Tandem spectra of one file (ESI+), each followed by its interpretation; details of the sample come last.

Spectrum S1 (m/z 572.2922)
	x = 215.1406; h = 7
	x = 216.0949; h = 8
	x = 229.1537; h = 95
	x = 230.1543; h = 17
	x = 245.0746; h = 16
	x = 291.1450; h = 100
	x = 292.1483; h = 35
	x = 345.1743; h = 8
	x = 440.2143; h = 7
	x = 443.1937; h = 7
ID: Ion C25H42N5O10+, likely [M+H]+ of C25H41N5O10; structure open. A better scan would help confirm this. tR 3.2 min.

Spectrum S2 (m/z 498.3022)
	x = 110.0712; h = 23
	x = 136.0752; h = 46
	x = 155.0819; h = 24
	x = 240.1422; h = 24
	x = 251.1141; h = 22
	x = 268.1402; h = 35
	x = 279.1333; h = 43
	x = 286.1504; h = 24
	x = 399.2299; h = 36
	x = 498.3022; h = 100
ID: Ion C22H40N7O6+, likely [M+H]+ of C22H39N7O6; structure open. A better scan would help confirm this. tR 3.2 min.
Candidates for C22H39N7O6 [M+H]+, with the chance of each: CC(C)CC(NC(=O)C(CCCNC(=N)N)NC(=O)C1CCC(=O)N1)C(=O)NC(C(=O)O)C(C)C (in silico), p=0.11 | CCC(C)C(NC(=O)C(CCCNC(=N)N)NC(=O)C1CCC(=O)N1)C(=O)NC(C(=O)O)C(C)C (in silico), p=0.04 | none of these, p=0.85

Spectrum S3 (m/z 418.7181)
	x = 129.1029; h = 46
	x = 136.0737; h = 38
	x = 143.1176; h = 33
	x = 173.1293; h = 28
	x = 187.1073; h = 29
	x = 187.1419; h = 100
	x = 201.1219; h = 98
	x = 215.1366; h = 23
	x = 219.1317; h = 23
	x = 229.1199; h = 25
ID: Small ions: 143.1176 C7H15N2O+. No confident formula. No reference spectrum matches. tR 3.2 min.

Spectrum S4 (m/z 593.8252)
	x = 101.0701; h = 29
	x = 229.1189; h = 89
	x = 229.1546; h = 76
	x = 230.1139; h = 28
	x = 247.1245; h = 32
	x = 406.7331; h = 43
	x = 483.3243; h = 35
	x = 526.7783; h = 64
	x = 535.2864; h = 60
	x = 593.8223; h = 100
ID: Small ions: 101.0701 C4H9N2O+. No confident formula. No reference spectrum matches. tR 3.2 min.

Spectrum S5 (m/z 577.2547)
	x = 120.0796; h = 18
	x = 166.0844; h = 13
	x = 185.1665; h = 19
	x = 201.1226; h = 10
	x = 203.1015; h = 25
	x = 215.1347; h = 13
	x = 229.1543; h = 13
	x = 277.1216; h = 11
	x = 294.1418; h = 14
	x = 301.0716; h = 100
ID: Small ions: 120.0796 C8H10N+. Commonly read as 120.0796 (phenylalanine immonium), though other structures fit. No confident formula. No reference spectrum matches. tR 3.3 min.

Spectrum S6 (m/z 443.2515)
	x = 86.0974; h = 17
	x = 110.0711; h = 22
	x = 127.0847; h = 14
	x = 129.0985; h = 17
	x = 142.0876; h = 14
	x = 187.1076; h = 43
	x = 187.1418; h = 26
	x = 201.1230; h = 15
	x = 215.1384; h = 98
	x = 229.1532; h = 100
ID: No confident formula. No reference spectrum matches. tR 3.3 min.

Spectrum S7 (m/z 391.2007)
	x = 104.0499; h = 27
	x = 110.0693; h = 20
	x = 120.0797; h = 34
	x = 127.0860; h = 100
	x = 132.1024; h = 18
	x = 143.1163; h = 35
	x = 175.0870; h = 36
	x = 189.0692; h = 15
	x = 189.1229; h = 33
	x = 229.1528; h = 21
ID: Small ions: 120.0797 C8H10N+, 104.0499 C7H6N+. Commonly read as 120.0797 (phenylalanine immonium), though other structures fit. No confident formula. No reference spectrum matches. tR 3.3 min.

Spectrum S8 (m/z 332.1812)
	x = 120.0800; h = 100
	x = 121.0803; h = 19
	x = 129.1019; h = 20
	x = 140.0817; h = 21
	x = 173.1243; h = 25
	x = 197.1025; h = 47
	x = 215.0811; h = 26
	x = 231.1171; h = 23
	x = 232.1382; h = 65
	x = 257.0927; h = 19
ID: Neutral losses: C8H13NO5 to 129.1019. Best ion formula, uncertain: C14H26N3O6+. This spectrum alone may not be enough to confirm it. tR 3.3 min.

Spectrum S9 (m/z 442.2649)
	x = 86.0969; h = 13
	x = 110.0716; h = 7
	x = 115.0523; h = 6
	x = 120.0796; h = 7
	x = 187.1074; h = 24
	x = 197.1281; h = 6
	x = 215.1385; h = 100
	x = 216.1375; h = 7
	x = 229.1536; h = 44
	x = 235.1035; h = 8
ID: Small ions: 120.0796 C8H10N+, 86.0969 C5H12N+. No confident formula. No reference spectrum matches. tR 3.4 min.

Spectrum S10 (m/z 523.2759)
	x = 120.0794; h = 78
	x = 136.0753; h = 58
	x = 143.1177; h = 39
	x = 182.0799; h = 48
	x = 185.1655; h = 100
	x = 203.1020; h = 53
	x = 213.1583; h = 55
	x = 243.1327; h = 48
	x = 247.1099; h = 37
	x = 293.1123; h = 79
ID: Ion C25H39N4O8+, likely [M+H]+ of C25H38N4O8; structure open. tR 3.4 min.

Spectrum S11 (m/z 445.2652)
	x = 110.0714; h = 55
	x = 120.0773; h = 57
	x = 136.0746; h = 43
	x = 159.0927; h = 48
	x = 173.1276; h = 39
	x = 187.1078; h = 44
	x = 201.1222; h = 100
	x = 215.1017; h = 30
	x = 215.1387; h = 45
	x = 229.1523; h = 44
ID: Ion C20H37N4O7+, likely [M+H]+ of C20H36N4O7; structure open. A better scan would help confirm this. tR 3.4 min.

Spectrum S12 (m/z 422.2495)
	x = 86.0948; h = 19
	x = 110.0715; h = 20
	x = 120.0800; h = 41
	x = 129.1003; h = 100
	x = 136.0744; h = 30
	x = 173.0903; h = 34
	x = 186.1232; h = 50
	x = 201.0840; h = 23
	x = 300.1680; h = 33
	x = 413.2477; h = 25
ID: Small ions: 120.0800 C8H10N+, 86.0948 C5H12N+. Commonly read as 120.0800 (phenylalanine immonium), 86.0948 (leucine or isoleucine immonium), though other structures fit. Tentative formulas, best first: C18H36N3O8+, score 0.08. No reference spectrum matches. tR 3.4 min.

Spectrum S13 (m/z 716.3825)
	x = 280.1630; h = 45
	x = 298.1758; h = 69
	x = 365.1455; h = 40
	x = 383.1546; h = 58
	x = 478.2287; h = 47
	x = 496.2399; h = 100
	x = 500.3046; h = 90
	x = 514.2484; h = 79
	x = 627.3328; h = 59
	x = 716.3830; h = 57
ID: Peaks explained: 627.3328 C28H47N6O10+, 514.2484 C22H36N5O9+, 496.2399 C22H34N5O8+, 280.1630 C14H22N3O3+. Ion C31H54N7O12+, likely [M+H]+ of C31H53N7O12; structure open. tR 3.5 min.

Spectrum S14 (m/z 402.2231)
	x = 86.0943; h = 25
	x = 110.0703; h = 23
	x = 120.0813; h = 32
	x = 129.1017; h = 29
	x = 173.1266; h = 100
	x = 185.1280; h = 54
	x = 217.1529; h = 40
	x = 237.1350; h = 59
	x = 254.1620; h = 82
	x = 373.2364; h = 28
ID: Best ion formula, uncertain: C18H32N3O7+. A better scan would help confirm this. tR 3.5 min.

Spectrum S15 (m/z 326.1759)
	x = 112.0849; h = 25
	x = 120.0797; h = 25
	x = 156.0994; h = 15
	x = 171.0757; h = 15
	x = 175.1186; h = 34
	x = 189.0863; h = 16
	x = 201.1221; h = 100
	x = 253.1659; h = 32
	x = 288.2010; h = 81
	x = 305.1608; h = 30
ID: Small ions: 120.0797 C8H10N+. Commonly read as 120.0797 (phenylalanine immonium), though other structures fit. No confident formula. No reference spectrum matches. tR 3.5 min.

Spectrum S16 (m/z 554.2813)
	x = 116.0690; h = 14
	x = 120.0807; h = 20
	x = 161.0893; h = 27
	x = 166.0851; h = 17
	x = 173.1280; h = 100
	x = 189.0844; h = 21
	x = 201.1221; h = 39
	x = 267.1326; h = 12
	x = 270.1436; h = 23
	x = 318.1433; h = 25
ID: Assigned ions: 201.1221 C9H17N2O3+, 173.1280 C8H17N2O2+. Ion C25H40N5O9+, likely [M+H]+ of C25H39N5O9; structure open. tR 3.5 min.
Candidates for C25H39N5O9 [M+H]+, with the chance of each: CC(C)CC(NC(=O)C(N)CO)C(=O)NC(CO)C(=O)NC(C(=O)NC(Cc1ccccc1)C(=O)O)C(C)O (in silico), p=0.07 | CCC(C)C(NC(=O)C(N)CO)C(=O)NC(CO)C(=O)NC(C(=O)NC(Cc1ccccc1)C(=O)O)C(C)O (in silico), p=0.04 | none of these, p=0.89

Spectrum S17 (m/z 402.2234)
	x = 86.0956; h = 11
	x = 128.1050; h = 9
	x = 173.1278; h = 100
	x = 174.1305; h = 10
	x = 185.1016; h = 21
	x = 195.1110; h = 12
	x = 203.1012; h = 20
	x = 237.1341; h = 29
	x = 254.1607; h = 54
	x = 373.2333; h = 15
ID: Best ion formula, uncertain: C18H32N3O7+. A better scan would help confirm this. tR 3.5 min.

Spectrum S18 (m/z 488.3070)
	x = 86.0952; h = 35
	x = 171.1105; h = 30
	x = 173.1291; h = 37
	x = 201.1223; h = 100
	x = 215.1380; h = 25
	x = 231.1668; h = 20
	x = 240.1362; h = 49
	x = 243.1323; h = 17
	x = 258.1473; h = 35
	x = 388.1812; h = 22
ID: Small ions: 86.0952 C5H12N+. Commonly read as 86.0952 (leucine or isoleucine immonium), though other structures fit. No confident formula. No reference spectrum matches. tR 3.5 min.

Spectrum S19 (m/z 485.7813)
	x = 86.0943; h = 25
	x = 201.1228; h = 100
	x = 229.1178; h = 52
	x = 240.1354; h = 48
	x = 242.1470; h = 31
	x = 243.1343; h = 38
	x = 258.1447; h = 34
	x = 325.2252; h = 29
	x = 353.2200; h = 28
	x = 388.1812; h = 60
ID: No confident formula. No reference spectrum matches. tR 3.5 min.

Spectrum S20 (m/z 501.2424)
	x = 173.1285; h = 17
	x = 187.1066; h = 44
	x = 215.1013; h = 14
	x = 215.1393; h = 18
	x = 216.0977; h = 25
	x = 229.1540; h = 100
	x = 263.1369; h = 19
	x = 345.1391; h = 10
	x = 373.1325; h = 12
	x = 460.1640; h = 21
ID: Tentative formulas, best first: C23H37N2O10+, score 0.09. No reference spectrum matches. tR 3.6 min.

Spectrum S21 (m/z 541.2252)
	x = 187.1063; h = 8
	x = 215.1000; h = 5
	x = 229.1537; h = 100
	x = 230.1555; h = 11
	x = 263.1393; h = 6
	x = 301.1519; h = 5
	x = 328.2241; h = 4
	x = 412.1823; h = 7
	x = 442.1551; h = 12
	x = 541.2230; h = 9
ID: Best ion formula, uncertain: C25H34N4NaO8+. This ion alone may not settle the call. tR 3.6 min.

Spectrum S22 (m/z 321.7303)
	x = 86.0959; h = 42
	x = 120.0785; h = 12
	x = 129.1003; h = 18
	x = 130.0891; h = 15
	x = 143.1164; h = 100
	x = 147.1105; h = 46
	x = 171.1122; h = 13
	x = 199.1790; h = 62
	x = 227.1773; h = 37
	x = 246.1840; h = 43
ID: Small ions: 86.0959 C5H12N+. Commonly read as 86.0959 (leucine or isoleucine immonium), though other structures fit. No confident formula. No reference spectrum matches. tR 3.7 min.

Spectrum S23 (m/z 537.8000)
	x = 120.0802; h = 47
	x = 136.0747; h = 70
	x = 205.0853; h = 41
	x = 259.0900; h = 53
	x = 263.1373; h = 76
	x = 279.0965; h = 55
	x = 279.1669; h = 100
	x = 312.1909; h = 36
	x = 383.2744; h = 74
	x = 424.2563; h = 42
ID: Small ions: 120.0802 C8H10N+. Commonly read as 120.0802 (phenylalanine immonium), though other structures fit. No confident formula. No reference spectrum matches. tR 3.7 min.

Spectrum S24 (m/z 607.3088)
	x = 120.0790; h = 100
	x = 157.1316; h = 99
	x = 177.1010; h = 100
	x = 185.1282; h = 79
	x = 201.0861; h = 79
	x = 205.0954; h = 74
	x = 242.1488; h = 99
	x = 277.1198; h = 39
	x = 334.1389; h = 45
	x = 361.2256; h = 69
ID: Fragments: 242.1488 C11H20N3O3+, 205.0954 C11H13N2O2+, 185.1282 C9H17N2O2+, 177.1010 C10H13N2O+, 157.1316 C8H17N2O+, 120.0790 C8H10N+. Ion C28H43N6O9+, likely [M+H]+ of C28H42N6O9; structure open. tR 3.7 min.
Candidates for C28H42N6O9 [M+H]+, with the chance of each: CC(C)CC(NC(=O)C(C)N)C(=O)NCC(=O)NC(Cc1ccccc1)C(=O)NC(CCC(=O)O)C(=O)NC(C)C(=O)O (in silico), p=0.11 | none of these, p=0.89

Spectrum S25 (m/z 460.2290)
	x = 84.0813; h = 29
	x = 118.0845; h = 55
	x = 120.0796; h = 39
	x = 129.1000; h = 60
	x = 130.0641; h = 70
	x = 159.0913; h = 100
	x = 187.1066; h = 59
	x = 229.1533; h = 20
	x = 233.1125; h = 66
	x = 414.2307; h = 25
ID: Small ions: 130.0641 C9H8N+, 120.0796 C8H10N+, 118.0845 C5H12NO2+. Commonly read as 130.0641 (indole methylene), 120.0796 (phenylalanine immonium), though other structures fit. No confident formula. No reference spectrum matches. tR 3.7 min.

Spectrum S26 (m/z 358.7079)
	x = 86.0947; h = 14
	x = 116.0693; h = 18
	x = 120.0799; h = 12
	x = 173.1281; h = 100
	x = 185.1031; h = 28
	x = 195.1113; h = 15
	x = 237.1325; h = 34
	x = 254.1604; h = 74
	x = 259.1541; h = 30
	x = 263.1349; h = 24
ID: Small ions: 120.0799 C8H10N+, 116.0693 C5H10NO2+, 86.0947 C5H12N+. No confident formula. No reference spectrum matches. tR 3.7 min.

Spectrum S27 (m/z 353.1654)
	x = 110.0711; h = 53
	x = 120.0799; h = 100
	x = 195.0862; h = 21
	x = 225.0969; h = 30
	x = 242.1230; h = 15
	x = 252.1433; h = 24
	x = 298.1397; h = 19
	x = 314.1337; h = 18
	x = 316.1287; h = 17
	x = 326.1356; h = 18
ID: Small ions: 120.0799 C8H10N+. Commonly read as 120.0799 (phenylalanine immonium), though other structures fit. No confident formula. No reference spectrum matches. tR 3.7 min.

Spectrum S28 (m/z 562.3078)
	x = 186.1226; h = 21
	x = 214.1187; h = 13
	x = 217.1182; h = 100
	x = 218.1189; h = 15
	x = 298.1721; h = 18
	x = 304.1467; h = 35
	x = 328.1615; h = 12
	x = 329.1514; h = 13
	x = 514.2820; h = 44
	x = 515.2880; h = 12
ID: Best ion formula, uncertain: C24H44N5O10+. A better scan would help confirm this. tR 3.7 min.

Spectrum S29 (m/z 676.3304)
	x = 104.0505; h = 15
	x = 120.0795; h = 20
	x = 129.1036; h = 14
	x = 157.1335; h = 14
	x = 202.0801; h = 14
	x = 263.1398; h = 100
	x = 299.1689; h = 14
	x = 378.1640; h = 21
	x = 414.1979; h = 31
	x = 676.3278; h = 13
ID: Ion C31H46N7O10+, likely [M+H]+ of C31H45N7O10; structure open. A better scan would help confirm this. tR 3.8 min.

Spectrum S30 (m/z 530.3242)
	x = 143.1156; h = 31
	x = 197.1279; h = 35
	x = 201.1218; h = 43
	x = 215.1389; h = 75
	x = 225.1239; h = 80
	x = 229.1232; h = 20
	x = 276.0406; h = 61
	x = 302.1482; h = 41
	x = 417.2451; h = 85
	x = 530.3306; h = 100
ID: No confident formula. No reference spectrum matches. tR 3.8 min.

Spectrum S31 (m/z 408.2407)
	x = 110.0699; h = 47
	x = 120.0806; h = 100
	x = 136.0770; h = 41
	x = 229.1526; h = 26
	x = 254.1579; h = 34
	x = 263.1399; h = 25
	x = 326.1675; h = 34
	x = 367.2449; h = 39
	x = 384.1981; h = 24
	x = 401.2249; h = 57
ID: Small ions: 120.0806 C8H10N+. Commonly read as 120.0806 (phenylalanine immonium), though other structures fit. No confident formula. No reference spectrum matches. tR 3.8 min.

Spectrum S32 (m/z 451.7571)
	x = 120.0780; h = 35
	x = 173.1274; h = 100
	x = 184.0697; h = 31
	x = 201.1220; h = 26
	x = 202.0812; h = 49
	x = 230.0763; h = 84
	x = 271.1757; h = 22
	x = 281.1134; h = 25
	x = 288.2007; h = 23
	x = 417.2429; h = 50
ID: No confident formula. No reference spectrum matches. tR 3.8 min.

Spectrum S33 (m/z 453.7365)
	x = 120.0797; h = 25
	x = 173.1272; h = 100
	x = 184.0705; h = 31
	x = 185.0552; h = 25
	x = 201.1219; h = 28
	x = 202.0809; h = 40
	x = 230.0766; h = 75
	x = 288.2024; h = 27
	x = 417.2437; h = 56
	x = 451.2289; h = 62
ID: Small ions: 120.0797 C8H10N+. Commonly read as 120.0797 (phenylalanine immonium), though other structures fit. No confident formula. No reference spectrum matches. tR 3.9 min.

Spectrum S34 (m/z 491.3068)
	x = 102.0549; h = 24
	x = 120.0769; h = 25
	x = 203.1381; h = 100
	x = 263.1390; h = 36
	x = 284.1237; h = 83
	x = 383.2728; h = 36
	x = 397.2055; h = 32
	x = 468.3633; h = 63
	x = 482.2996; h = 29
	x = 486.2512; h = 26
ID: Small ions: 102.0549 C4H8NO2+. No confident formula. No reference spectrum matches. tR 4.0 min.

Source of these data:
Organism: Homo sapiens
Mass spectrometer: maXis
Method: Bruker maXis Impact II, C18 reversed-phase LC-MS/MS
Extract: ethyl acetate and methanol
Clinical group: cystic fibrosis
Material: sputum
Data set: Longitudinal CF Sputum Samples
